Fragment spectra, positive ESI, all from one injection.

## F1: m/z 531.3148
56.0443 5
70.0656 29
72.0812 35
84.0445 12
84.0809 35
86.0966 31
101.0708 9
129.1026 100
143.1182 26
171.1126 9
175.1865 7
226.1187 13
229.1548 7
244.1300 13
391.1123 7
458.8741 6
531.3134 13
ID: Likely formula C23H42N6O8 ([M+H]+, ion C23H43N6O8+). Likely class: Carboxylic acids and derivatives. Eluted at 75 s.
Possible structures for C23H42N6O8 [M+H]+ (probability): CC(C)CC(NC(=O)CN)C(=O)NC(CC(=O)O)C(=O)NC(CCCCN)C(=O)NC(C(=O)O)C(C)C (in silico) (15%); other (85%)
Annotated peaks: 70.0656: C4H8N+; 72.0812: C4H10N+; 84.0445: C4H6NO+; 84.0809: C5H10N+; 86.0966: C5H12N+; 101.0708: C4H9N2O+; 129.1026: C6H13N2O+; 143.1182: C7H15N2O+; 171.1126: C8H15N2O2+; 226.1187: C10H16N3O3+; 229.1548: C11H21N2O3+; 244.1300: C10H18N3O4+; 531.3134: precursor

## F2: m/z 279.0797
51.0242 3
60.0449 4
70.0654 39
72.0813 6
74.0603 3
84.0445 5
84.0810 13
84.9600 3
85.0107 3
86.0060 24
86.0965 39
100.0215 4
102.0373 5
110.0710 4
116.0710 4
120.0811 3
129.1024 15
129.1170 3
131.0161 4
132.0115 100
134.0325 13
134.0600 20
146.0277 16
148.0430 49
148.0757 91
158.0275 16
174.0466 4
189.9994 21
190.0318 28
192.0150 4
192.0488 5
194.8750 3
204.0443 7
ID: Tentatively O=C(O)C1CSC(Cc2c[nH]c3ccc(O)cc23)N1 (C13H14N2O3S, [M+H]+). Eluted at 76 s.
Possible structures for C13H14N2O3S [M+H]+ (probability): O=C(O)C1CSC(Cc2c[nH]c3ccc(O)cc23)N1 (65%); other (35%)
Annotated peaks: 70.0654: C4H8N+; 72.0813: C4H10N+; 84.0445: C4H6NO+ (loss of C9H9NO2S); 84.0810: C5H10N+ (loss of C8H5NO3S); 86.0060: C3H4NS+ (loss of C10H11NO3); 102.0373: C4H8NS+ (loss of C9H7NO3); 132.0115: C4H6NO2S+ (loss of C9H9NO); 134.0600: C8H8NO+ (loss of C5H7NO2S); 146.0277: C5H8NO2S+ (loss of C8H7NO); 148.0430: C5H10NO2S+ (loss of C8H5NO); 148.0757: C9H10NO+ (loss of C4H5NO2S); 158.0275: C6H8NO2S+ (loss of C7H7NO); 190.0318: C10H8NOS+ (loss of C3H7NO2); 192.0488: C10H10NOS+ (loss of C3H5NO2)

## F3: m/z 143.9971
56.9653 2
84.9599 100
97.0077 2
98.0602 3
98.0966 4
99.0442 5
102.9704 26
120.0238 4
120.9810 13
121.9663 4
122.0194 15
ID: Reads as inorganic or metal-containing ion. Eluted at 77 s.

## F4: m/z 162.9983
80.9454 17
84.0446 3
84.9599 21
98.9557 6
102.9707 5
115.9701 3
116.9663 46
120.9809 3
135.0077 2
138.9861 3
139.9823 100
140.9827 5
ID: Reads as inorganic or metal-containing ion. A better scan would help confirm this. Eluted at 77 s.

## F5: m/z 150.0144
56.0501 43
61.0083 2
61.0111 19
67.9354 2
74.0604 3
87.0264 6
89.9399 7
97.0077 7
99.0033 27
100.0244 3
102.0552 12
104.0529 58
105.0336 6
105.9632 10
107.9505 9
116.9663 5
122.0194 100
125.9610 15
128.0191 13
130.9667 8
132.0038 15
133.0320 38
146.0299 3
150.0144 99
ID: Losses from the precursor: H2O to 132.0038, CO to 122.0194. Eluted at 77 s.

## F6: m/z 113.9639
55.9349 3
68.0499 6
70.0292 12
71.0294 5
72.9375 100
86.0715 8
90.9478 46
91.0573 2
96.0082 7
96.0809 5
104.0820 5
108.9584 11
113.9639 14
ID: Reads as iron adduct ion (FeC2H4NO+). Eluted at 78 s.

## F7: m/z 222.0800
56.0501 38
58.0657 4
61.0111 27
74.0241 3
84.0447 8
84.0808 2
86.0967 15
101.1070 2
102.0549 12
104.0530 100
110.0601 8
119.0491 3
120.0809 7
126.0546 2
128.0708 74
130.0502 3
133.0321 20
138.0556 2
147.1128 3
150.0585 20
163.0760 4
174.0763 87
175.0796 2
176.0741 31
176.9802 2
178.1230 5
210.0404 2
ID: [M+H]+ of C8H15NO4S, probably N-lactoyl-Methionine, CSCCC(NC(=O)C(C)O)C(=O)O. Likely class: Carboxylic acids and derivatives. Eluted at 78 s.
Possible structures for C8H15NO4S [M+H]+ (probability): N-lactoyl-Methionine, CSCCC(NC(=O)C(C)O)C(=O)O (76%); other (24%)
Annotated peaks: 56.0501: C3H6N+ (loss of C5H10O4S); 58.0657: C3H8N+ (loss of C5H8O4S); 61.0111: C2H5S+ (loss of C6H11NO4); 84.0447: C4H6NO+ (loss of C4H10O3S); 86.0967: C5H12N+ (loss of C3H4O4S); 102.0549: C4H8NO2+ (loss of C4H8O2S); 104.0530: C4H10NS+ (loss of C4H6O4); 110.0601: C6H8NO+ (loss of C2H8O3S); 120.0809: C8H10N+ (loss of H6O4S); 128.0708: C6H10NO2+ (loss of C2H6O2S); 133.0321: C5H9O2S+ (*C(CCSC)C(=O)O); 150.0585: C5H12NO2S+ (*NC(CCSC)C(=O)O); 174.0763: C7H12NO4+ (loss of CH4S); 176.0741: C7H14NO2S+ (loss of CH2O2)

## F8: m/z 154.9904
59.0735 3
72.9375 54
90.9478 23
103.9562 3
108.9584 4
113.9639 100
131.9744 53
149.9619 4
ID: Reads as inorganic or metal-containing ion. Eluted at 80 s.

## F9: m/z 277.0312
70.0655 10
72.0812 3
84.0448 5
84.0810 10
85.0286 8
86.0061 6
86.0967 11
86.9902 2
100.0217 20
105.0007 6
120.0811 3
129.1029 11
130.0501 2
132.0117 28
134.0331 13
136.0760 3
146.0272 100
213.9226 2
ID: Likely formula C9H12N2O4S2 ([M+H]+, ion C9H13N2O4S2+). Likely class: Carboxylic acids and derivatives. Eluted at 80 s.
Possible structures for C9H12N2O4S2 [M+H]+ (probability): O=C(O)C1CSC(CC2NC(C(=O)O)CS2)=N1 (in silico) (7%); O=C(O)C1CSC(N2CCC(=S)C2C(=O)O)N1 (3%); other (90%)
Annotated peaks: 70.0655: C4H8N+; 84.0448: C4H6NO+ (loss of C5H7NO3S2); 84.0810: C5H10N+ (loss of C4H3NO4S2); 85.0286: C4H5O2+ (loss of C5H8N2O2S2); 86.0061: C3H4NS+ (loss of C6H9NO4S); 100.0217: C4H6NS+ (loss of C5H7NO4S); 105.0007: C3H5O2S+ (loss of C6H8N2O2S); 129.1029: C6H13N2O+ (loss of C3O3S2); 132.0117: C4H6NO2S+ (loss of C5H7NO2S); 146.0272: C5H8NO2S+ (loss of C4H5NO2S)

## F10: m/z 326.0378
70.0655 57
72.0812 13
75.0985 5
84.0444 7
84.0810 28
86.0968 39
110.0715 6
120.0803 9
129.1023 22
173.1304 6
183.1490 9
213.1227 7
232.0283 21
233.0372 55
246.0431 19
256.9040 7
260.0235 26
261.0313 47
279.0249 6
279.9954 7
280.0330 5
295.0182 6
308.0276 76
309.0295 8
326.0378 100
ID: [M+H]+ of C11H11N5O3S2, probably Urothion, CSc1c(C(O)CO)sc2nc3nc(N)[nH]c(=O)c3nc12. Likely class: Pteridines and derivatives. Eluted at 80 s.
Possible structures for C11H11N5O3S2 [M+H]+ (probability): Urothion, CSc1c(C(O)CO)sc2nc3nc(N)[nH]c(=O)c3nc12 (75%); other (25%)
Annotated peaks: 70.0655: C4H8N+; 84.0444: C4H6NO+; 110.0715: C5H8N3+; 120.0803: C8H10N+; 232.0283: C9H6N5OS+ (loss of C2H6O2S); 260.0235: C10H6N5O2S+ (loss of CH6OS); 261.0313: C10H7N5O2S+•; 279.9954: C9H6N5O2S2+ (loss of C2H6O); 280.0330: C10H10N5OS2+ (loss of CH2O2); 308.0276: C11H10N5O2S2+ (loss of H2O); 326.0378: precursor

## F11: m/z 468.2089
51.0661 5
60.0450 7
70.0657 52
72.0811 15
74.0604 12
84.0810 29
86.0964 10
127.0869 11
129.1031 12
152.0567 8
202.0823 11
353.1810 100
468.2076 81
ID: Best ion formula, uncertain: C18H31N5NaO8+. This ion alone may not settle the call. Eluted at 80 s.
Annotated peaks: 60.0450: C2H6NO+; 70.0657: C4H8N+; 72.0811: C4H10N+; 74.0604: C3H8NO+; 84.0810: C5H10N+; 86.0964: C5H12N+; 127.0869: C6H11N2O+; 129.1031: C6H13N2O+; 152.0567: C5H6N5O+; 202.0823: C7H12N3O4+; 468.2076: precursor

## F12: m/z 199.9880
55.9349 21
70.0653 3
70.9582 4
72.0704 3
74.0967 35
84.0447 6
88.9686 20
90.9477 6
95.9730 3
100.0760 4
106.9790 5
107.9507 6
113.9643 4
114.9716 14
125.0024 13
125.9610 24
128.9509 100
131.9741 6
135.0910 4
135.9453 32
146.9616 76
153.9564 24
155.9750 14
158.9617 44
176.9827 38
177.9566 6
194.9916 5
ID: Reads as inorganic or metal-containing ion. Eluted at 80 s.

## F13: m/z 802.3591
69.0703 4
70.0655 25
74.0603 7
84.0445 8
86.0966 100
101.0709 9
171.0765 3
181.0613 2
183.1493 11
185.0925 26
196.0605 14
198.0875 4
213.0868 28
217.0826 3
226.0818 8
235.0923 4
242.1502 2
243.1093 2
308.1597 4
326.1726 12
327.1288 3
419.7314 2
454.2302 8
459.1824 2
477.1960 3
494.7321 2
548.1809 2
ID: Likely formula C32H51N9O15 ([M+H]+, ion C32H52N9O15+). Eluted at 81 s.
Possible structures for C32H51N9O15 [M+H]+ (probability): CCC(C)C(NC(=O)C1CCCN1C(=O)C(N)CC(=O)O)C(=O)NC(CCC(N)=O)C(=O)NC(CC(N)=O)C(=O)NC(C(=O)NC(CC(=O)O)C(=O)O)C(C)O (in silico) (17%); other (83%)
Annotated peaks: 70.0655: C4H8N+; 74.0603: C3H8NO+; 84.0445: C4H6NO+; 86.0966: C5H12N+; 101.0709: C4H9N2O+; 183.1493: C10H19N2O+; 185.0925: C8H13N2O3+; 196.0605: C9H10NO4+; 213.0868: C9H13N2O4+; 226.0818: C9H12N3O4+; 235.0923: C8H15N2O6+

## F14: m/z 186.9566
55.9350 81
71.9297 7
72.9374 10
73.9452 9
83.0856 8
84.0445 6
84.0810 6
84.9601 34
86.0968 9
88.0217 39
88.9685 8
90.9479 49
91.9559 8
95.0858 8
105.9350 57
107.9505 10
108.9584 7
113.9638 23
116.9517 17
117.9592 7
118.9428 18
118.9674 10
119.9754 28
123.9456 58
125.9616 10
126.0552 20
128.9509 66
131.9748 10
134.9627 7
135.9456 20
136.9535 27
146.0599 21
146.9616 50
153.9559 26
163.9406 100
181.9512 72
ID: Reads as inorganic or metal-containing ion. Eluted at 81 s.

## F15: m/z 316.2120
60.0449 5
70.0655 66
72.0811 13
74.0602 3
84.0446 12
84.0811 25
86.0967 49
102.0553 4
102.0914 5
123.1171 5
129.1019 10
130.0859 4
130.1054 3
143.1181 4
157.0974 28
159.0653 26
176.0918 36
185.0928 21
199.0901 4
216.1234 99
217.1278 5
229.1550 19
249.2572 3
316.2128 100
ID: Likely formula C16H29NO5 ([M+H]+, ion C16H30NO5+). Eluted at 81 s.
Possible structures for C16H29NO5 [M+H]+ (probability): COC(=O)CCC(=O)OCCN1C(C)(C)CC(O)CC1(C)C (38%); C=C(CC(=O)OC)OOCCN1C(C)(C)CC(O)CC1(C)C (13%); CC1(C)CC(O)CC(C)(C)N1CCOC(=O)CCCC(=O)O (in silico) (4%); other (45%)
Annotated peaks: 60.0449: C2H6NO+; 70.0655: C4H8N+; 72.0811: C4H10N+; 84.0446: C4H6NO+; 84.0811: C5H10N+; 86.0967: C5H12N+; 102.0914: C5H12NO+; 123.1171: C9H15+ (loss of C7H15NO5); 159.0653: C7H11O4+ (loss of C9H19NO); 176.0918: C7H14NO4+ (loss of C9H16O); 216.1234: C10H18NO4+ (loss of C6H12O); 316.2128: precursor

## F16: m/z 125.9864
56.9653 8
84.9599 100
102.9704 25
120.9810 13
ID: Reads as calcium adduct ion (CaC3H4NO2+). Eluted at 83 s.
